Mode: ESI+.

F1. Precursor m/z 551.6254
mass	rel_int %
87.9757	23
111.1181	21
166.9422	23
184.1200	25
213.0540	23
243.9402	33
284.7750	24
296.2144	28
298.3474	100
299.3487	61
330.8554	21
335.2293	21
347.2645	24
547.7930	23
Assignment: By mass alone: 111.1181 C8H15+. Eluted at 591 s.

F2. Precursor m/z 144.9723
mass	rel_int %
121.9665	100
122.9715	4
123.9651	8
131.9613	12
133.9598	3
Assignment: Likely inorganic or metal-containing ion. Eluted at 623 s.

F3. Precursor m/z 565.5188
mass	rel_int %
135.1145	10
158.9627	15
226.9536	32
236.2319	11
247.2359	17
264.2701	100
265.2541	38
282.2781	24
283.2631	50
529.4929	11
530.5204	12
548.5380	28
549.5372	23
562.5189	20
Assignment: Ion formula probably C36H69O4+. Some main peaks are unassigned, so the spectrum may be mixed. Eluted at 626 s.

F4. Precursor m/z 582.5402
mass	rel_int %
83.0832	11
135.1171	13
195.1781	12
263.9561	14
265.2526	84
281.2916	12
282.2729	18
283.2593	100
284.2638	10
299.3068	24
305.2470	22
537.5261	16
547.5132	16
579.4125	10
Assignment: By mass alone: 135.1171 C10H15+. Eluted at 626 s.

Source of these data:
Sample origin: Homo sapiens
Acquired on: impact
Study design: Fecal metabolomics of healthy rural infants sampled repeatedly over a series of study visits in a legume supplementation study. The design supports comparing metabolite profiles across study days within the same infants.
Material: feces
Time: day 12
Clinical group: healthy
Method: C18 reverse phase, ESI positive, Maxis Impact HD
Extract: ethanol-water (9:1)
Study: Malawi Legume Study
Repository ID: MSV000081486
